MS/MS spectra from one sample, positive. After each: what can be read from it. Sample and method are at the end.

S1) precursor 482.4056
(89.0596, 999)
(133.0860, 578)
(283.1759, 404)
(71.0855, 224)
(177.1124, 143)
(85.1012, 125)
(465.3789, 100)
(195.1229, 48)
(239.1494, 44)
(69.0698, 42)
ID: Ion C25H56NO7+, likely [M+NH4]+ of C25H52O7; structure open. Retention time: 651 s.
Annotated peaks: 69.0698 C5H9+; 71.0855 C5H11+; 85.1012 C6H13+; 195.1229 C8H19O5+; 239.1494 C10H23O6+; 283.1759 C12H27O7+; 465.3789 C25H53O7+
Chance of each structure for C25H52O7 [M+NH4]+: CCCCCCCCCCCCCOCCOCCOCCOCCOCCOCCO (28%); CCCCCCCCCCCC(C)OCCOCCOCCOCCOCCOCCO (in silico) (6%); not listed (66%)

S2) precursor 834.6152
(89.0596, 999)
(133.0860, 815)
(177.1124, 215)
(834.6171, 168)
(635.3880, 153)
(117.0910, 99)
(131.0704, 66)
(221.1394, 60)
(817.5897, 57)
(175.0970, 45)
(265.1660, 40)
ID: [M+NH4]+ of C41H84O15; a weak lead is CCCCCCCCCCCCCOCCOCCOCCOCCOCCOCCOCCOCCOCCOCCOCCOCCOCCOCCO or something close to it. Likely class: Organooxygen compounds. Retention time: 647 s.
Annotated peaks: 89.0596 C4H9O2+; 117.0910 C6H13O2+; 131.0704 C6H11O3+; 133.0860 C6H13O3+; 175.0970 C8H15O4+; 177.1124 C8H17O4+; 817.5897 C41H85O15+; 834.6171 C41H88NO15+ (precursor)
Chance of each structure for C41H84O15 [M+NH4]+: CCCCCCCCCCCCCOCCOCCOCCOCCOCCOCCOCCOCCOCCOCCOCCOCCOCCOCCO (37%); CC(C)CCCCCCCCCCOCCOCCOCCOCCOCCOCCOCCOCCOCCOCCOCCOCCOCCOCCO (5%); not listed (58%)

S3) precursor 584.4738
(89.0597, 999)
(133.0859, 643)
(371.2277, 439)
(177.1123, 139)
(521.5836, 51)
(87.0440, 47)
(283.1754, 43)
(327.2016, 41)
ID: [M+NH4]+ of C30H62O9; a weak lead is CCCCCCCCCCCCCCOCCOCCOCCOCCOCCOCCOCCOCCO or something close to it. Likely class: Organooxygen compounds. Retention time: 647 s.
Annotated peaks: 87.0440 C4H7O2+; 89.0597 C4H9O2+; 133.0859 C6H13O3+; 177.1123 C8H17O4+; 283.1754 C12H27O7+; 327.2016 C14H31O8+; 371.2277 C16H35O9+
Chance of each structure for C30H62O9 [M+NH4]+: CCCCCCCCCCCCCCOCCOCCOCCOCCOCCOCCOCCOCCO (60%); not listed (40%)

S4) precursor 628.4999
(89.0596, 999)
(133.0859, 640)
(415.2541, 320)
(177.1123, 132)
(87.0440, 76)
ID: [M+NH4]+ of C32H66O10; a weak lead is CCCCCCCCCCCCCCOCCOCCOCCOCCOCCOCCOCCOCCOCCO or something close to it. Retention time: 647 s.
Annotated peaks: 87.0440 C4H7O2+; 89.0596 C4H9O2+; 133.0859 C6H13O3+; 177.1123 C8H17O4+; 415.2541 C18H39O10+
Chance of each structure for C32H66O10 [M+NH4]+: CCCCCCCCCCCCCCOCCOCCOCCOCCOCCOCCOCCOCCOCCO (66%); not listed (34%)

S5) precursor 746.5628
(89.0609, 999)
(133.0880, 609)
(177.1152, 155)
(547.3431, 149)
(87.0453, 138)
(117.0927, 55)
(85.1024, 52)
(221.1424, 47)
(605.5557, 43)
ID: Ion formula probably C37H80NO13+. This scan alone may not settle the call. Retention time: 651 s.

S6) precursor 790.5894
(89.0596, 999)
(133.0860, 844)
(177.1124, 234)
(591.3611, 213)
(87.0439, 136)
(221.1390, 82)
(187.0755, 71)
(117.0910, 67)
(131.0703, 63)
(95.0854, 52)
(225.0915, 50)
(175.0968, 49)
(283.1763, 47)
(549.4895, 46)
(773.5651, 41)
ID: Ion C39H84NO14+, likely [M+NH4]+ of C39H80O14; structure open. Likely class: Organooxygen compounds. Retention time: 650 s.
Annotated peaks: 87.0439 C4H7O2+; 89.0596 C4H9O2+; 95.0854 C7H11+; 117.0910 C6H13O2+; 131.0703 C6H11O3+; 133.0860 C6H13O3+; 175.0968 C8H15O4+; 177.1124 C8H17O4+; 187.0755 C12H11O2+; 221.1390 C10H21O5+; 225.0915 C15H13O2+; 773.5651 C39H81O14+
Chance of each structure for C39H80O14 [M+NH4]+: CCCCCCCCCCCCCOCCOCCOCCOCCOCCOCCOCCOCCOCCOCCOCCOCCOCCO (30%); CCCCCCCCCCCC(C)OCCOCCOCCOCCOCCOCCOCCOCCOCCOCCOCCOCCOCCO (in silico) (4%); CC(C)CCCCCCCCCCOCCOCCOCCOCCOCCOCCOCCOCCOCCOCCOCCOCCOCCO (4%); not listed (62%)

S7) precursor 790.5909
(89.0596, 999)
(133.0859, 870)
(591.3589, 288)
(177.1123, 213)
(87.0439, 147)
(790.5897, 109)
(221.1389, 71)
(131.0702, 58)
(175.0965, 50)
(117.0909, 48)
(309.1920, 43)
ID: Ion C39H84NO14+, likely [M+NH4]+ of C39H80O14; structure open. Retention time: 655 s.
Annotated peaks: 87.0439 C4H7O2+; 89.0596 C4H9O2+; 117.0909 C6H13O2+; 131.0702 C6H11O3+; 133.0859 C6H13O3+; 175.0965 C8H15O4+; 177.1123 C8H17O4+; 221.1389 C10H21O5+; 309.1920 C14H29O7+; 591.3589 C26H55O14+; 790.5897 C39H84NO14+ (precursor)
Chance of each structure for C39H80O14 [M+NH4]+: CCCCCCCCCCCCCOCCOCCOCCOCCOCCOCCOCCOCCOCCOCCOCCOCCOCCO (30%); CCCCCCCCCCCC(C)OCCOCCOCCOCCOCCOCCOCCOCCOCCOCCOCCOCCOCCO (in silico) (4%); CC(C)CCCCCCCCCCOCCOCCOCCOCCOCCOCCOCCOCCOCCOCCOCCOCCOCCO (4%); not listed (62%)

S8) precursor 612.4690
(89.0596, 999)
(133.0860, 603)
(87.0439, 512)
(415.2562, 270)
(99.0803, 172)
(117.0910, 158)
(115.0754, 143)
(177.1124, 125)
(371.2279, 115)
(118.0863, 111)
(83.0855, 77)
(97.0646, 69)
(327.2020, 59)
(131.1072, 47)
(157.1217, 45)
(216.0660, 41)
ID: Ion formula probably C31H66NO10+. Retention time: 654 s.
Annotated peaks: 83.0855 C6H11+; 87.0439 C4H7O2+; 89.0596 C4H9O2+; 97.0646 C6H9O+; 99.0803 C6H11O+; 115.0754 C6H11O2+; 117.0910 C6H13O2+; 118.0863 C5H12NO2+; 131.1072 C7H15O2+; 133.0860 C6H13O3+; 157.1217 C9H17O2+; 177.1124 C8H17O4+; 327.2020 C14H31O8+; 371.2279 C16H35O9+

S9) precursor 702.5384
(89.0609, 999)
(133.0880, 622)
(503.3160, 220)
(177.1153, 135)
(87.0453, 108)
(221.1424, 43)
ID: Ion formula probably C35H76NO12+. Retention time: 658 s.

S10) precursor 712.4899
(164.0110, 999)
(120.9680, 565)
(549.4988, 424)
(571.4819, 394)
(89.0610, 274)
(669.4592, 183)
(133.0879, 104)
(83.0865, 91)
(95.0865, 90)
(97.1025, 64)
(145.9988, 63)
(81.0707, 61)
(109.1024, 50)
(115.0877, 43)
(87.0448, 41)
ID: Ion C37H72NNaO8P+, likely [M+Na]+ of C37H72NO8P; structure open. Retention time: 654 s.
Annotated peaks: 81.0707 C6H9+; 87.0448 C4H7O2+; 95.0865 C7H11+; 120.9680 C2H2O4P+; 549.4988 C32H70O4P+; 571.4819 C32H69NaO4P+

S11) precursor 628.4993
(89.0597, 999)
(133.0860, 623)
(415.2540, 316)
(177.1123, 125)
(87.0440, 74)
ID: [M+NH4]+ of C32H66O10; a weak lead is CCCCCCCCCCCCCCOCCOCCOCCOCCOCCOCCOCCOCCOCCO or something close to it. Retention time: 654 s.
Annotated peaks: 87.0440 C4H7O2+; 89.0597 C4H9O2+; 133.0860 C6H13O3+; 177.1123 C8H17O4+; 415.2540 C18H39O10+
Chance of each structure for C32H66O10 [M+NH4]+: CCCCCCCCCCCCCCOCCOCCOCCOCCOCCOCCOCCOCCOCCO (65%); not listed (35%)

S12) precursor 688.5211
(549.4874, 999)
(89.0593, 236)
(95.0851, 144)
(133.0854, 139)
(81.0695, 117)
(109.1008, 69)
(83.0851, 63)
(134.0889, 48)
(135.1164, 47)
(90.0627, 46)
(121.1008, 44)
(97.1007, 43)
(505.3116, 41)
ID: Ion formula probably C34H74NO12+. This scan alone may not settle the call. Some main peaks are unassigned, so the spectrum may be mixed. Retention time: 645 s.

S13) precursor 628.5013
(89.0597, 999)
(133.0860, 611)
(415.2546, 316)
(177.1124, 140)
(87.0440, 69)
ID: [M+NH4]+ of C32H66O10; a weak lead is CCCCCCCCCCCCCCOCCOCCOCCOCCOCCOCCOCCOCCOCCO or something close to it. Retention time: 643 s.
Annotated peaks: 87.0440 C4H7O2+; 89.0597 C4H9O2+; 133.0860 C6H13O3+; 177.1124 C8H17O4+; 415.2546 C18H39O10+
Chance of each structure for C32H66O10 [M+NH4]+: CCCCCCCCCCCCCCOCCOCCOCCOCCOCCOCCOCCOCCOCCO (66%); not listed (34%)

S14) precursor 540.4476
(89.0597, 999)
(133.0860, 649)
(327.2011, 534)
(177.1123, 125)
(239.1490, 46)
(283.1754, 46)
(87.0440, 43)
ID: [M+NH4]+ of C28H58O8; a weak lead is CCCCCCCCCCCCCCOCCOCCOCCOCCOCCOCCOCCO or something close to it. Retention time: 651 s.
Annotated peaks: 87.0440 C4H7O2+; 239.1490 C10H23O6+; 283.1754 C12H27O7+; 327.2011 C14H31O8+
Chance of each structure for C28H58O8 [M+NH4]+: CCCCCCCCCCCCCCOCCOCCOCCOCCOCCOCCOCCO (61%); not listed (39%)

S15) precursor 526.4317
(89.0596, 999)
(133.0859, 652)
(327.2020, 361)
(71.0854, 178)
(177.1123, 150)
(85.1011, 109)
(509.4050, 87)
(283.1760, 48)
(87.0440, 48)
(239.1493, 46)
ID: [M+NH4]+ of C27H56O8; a weak lead is CCCCCCCCCCCCCOCCOCCOCCOCCOCCOCCOCCO or something close to it. Likely class: Organooxygen compounds. Retention time: 650 s.
Annotated peaks: 71.0854 C5H11+; 85.1011 C6H13+; 87.0440 C4H7O2+; 239.1493 C10H23O6+; 283.1760 C12H27O7+; 327.2020 C14H31O8+; 509.4050 C27H57O8+
Chance of each structure for C27H56O8 [M+NH4]+: CCCCCCCCCCCCCOCCOCCOCCOCCOCCOCCOCCO (55%); CC(C)CCCCCCCCCCOCCOCCOCCOCCOCCOCCOCCO (4%); not listed (41%)

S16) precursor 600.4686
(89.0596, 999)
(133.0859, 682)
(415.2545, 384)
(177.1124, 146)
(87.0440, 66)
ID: Likely Polidocanol, CCCCCCCCCCCCOCCOCCOCCOCCOCCOCCOCCOCCOCCO or a close isomer (C30H62O10, [M+NH4]+). Retention time: 646 s.
Annotated peaks: 87.0440 C4H7O2+; 89.0596 C4H9O2+; 133.0859 C6H13O3+; 177.1124 C8H17O4+; 415.2545 C18H39O10+
Chance of each structure for C30H62O10 [M+NH4]+: Polidocanol, CCCCCCCCCCCCOCCOCCOCCOCCOCCOCCOCCOCCOCCO (86%); not listed (14%)

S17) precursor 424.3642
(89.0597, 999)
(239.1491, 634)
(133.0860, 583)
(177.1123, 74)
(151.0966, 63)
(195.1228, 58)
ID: Likely Laureth-5, CCCCCCCCCCCCOCCOCCOCCOCCOCCO or a close isomer (C22H46O6, [M+NH4]+). Likely class: Organooxygen compounds. Retention time: 649 s.
Annotated peaks: 151.0966 C6H15O4+; 195.1228 C8H19O5+; 239.1491 C10H23O6+
Chance of each structure for C22H46O6 [M+NH4]+: Laureth-5, CCCCCCCCCCCCOCCOCCOCCOCCOCCO (27%); CCCCCCCCCCC(C)OCCOCCOCCOCCOCCO (17%); CCCCCCCCCC(CC)OCCOCCOCCOCCOCCO (9%); CCCCCCCC(CCCC)OCCOCCOCCOCCOCCO (4%); not listed (43%)

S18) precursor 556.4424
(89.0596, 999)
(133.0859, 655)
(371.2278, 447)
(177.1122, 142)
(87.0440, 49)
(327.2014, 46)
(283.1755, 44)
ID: Likely Octaethylene glycol monododecyl ether, CCCCCCCCCCCCOCCOCCOCCOCCOCCOCCOCCOCCO or a close isomer (C28H58O9, [M+NH4]+). Likely class: Organooxygen compounds. Retention time: 648 s.
Annotated peaks: 87.0440 C4H7O2+; 89.0596 C4H9O2+; 133.0859 C6H13O3+; 177.1122 C8H17O4+; 283.1755 C12H27O7+; 327.2014 C14H31O8+; 371.2278 C16H35O9+
Chance of each structure for C28H58O9 [M+NH4]+: Octaethylene glycol monododecyl ether, CCCCCCCCCCCCOCCOCCOCCOCCOCCOCCOCCOCCO (75%); not listed (25%)

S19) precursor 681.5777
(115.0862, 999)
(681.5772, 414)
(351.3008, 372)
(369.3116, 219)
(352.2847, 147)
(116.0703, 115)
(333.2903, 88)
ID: [M+H]+ of C40H76N2O6; a weak lead is CCCCCCCCCCCCCC(CC(=O)NC(CCCN)C(=O)O)OC(=O)CC(O)CCCCCCCC1CC1CCCCCC or something close to it. Retention time: 656 s.
Annotated peaks: 115.0862 C5H11N2O+; 116.0703 C5H10NO2+; 333.2903 C21H37N2O+; 351.3008 C21H39N2O2+; 352.2847 C21H38NO3+; 369.3116 C21H41N2O3+; 681.5772 C40H77N2O6+ (precursor)
Chance of each structure for C40H76N2O6 [M+H]+: CCCCCCCCCCCCCC(CC(=O)NC(CCCN)C(=O)O)OC(=O)CC(O)CCCCCCCC1CC1CCCCCC (19%); CCCCCCCCCCCCCC(CC(=O)NC(CCCN)C(=O)O)OC(=O)C(O)CCCCCCCCC1CC1CCCCCC (19%); not listed (62%)

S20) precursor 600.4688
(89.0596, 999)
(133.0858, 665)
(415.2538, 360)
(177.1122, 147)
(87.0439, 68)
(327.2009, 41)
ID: Likely Polidocanol, CCCCCCCCCCCCOCCOCCOCCOCCOCCOCCOCCOCCOCCO or a close isomer (C30H62O10, [M+NH4]+). Retention time: 649 s.
Annotated peaks: 87.0439 C4H7O2+; 89.0596 C4H9O2+; 133.0858 C6H13O3+; 177.1122 C8H17O4+; 327.2009 C14H31O8+; 415.2538 C18H39O10+
Chance of each structure for C30H62O10 [M+NH4]+: Polidocanol, CCCCCCCCCCCCOCCOCCOCCOCCOCCOCCOCCOCCOCCO (86%); not listed (14%)

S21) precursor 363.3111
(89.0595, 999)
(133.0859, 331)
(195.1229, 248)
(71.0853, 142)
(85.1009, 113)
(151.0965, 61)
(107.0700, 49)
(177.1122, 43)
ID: Likely 3,6,9,12-Tetraoxatetracosan-1-ol, CCCCCCCCCCCCOCCOCCOCCOCCO or a close isomer (C20H42O5, [M+H]+). Likely class: Organooxygen compounds. Retention time: 652 s.
Annotated peaks: 71.0853 C5H11+; 85.1009 C6H13+; 107.0700 C4H11O3+; 151.0965 C6H15O4+; 195.1229 C8H19O5+
Chance of each structure for C20H42O5 [M+H]+: 3,6,9,12-Tetraoxatetracosan-1-ol, CCCCCCCCCCCCOCCOCCOCCOCCO (87%); not listed (13%)

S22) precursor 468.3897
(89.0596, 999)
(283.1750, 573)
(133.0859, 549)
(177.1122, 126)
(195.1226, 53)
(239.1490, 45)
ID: Ion C24H54NO7+, likely [M+NH4]+ of C24H50O7; structure open. Retention time: 648 s.
Annotated peaks: 195.1226 C8H19O5+; 239.1490 C10H23O6+; 283.1750 C12H27O7+
Chance of each structure for C24H50O7 [M+NH4]+: Hexaethylene glycol monododecyl ether, CCCCCCCCCCCCOCCOCCOCCOCCOCCOCCO (38%); CCCCCCCCCCC(C)OCCOCCOCCOCCOCCOCCO (in silico) (5%); not listed (57%)

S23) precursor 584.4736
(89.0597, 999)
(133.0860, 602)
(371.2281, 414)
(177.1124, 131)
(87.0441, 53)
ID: [M+NH4]+ of C30H62O9; a weak lead is CCCCCCCCCCCCCCOCCOCCOCCOCCOCCOCCOCCOCCO or something close to it. Retention time: 643 s.
Annotated peaks: 87.0441 C4H7O2+; 89.0597 C4H9O2+; 133.0860 C6H13O3+; 177.1124 C8H17O4+; 371.2281 C16H35O9+
Chance of each structure for C30H62O9 [M+NH4]+: CCCCCCCCCCCCCCOCCOCCOCCOCCOCCOCCOCCOCCO (60%); not listed (40%)

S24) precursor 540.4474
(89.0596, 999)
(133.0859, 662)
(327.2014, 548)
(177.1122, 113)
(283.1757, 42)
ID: [M+NH4]+ of C28H58O8; a weak lead is CCCCCCCCCCCCCCOCCOCCOCCOCCOCCOCCOCCO or something close to it. Retention time: 647 s.
Annotated peaks: 283.1757 C12H27O7+; 327.2014 C14H31O8+
Chance of each structure for C28H58O8 [M+NH4]+: CCCCCCCCCCCCCCOCCOCCOCCOCCOCCOCCOCCO (61%); not listed (39%)

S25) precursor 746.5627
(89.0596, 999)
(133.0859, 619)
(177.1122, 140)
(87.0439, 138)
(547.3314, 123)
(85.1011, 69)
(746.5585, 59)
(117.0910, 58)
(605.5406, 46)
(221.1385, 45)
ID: Ion formula probably C37H80NO13+. Likely class: Organooxygen compounds. Retention time: 645 s.
Annotated peaks: 85.1011 C6H13+; 87.0439 C4H7O2+; 89.0596 C4H9O2+; 117.0910 C6H13O2+; 133.0859 C6H13O3+; 177.1122 C8H17O4+; 221.1385 C10H21O5+; 547.3314 C24H51O13+; 746.5585 C37H80NO13+ (precursor)
Chance of each structure for C37H76O13 [M+NH4]+: CCCCCCCCCCCCCOCCOCCOCCOCCOCCOCCOCCOCCOCCOCCOCCOCCO (16%); CCCCCCCCCCCC(C)OCCOCCOCCOCCOCCOCCOCCOCCOCCOCCOCCOCCO (in silico) (6%); not listed (78%)

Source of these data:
Source: Burkholderia
Acquired on: Orbitrap ID-X
Medium: M9
Method: Orbitrap ID-X LC-MS/MS
Extract: methanol pellet extraction
Dataset: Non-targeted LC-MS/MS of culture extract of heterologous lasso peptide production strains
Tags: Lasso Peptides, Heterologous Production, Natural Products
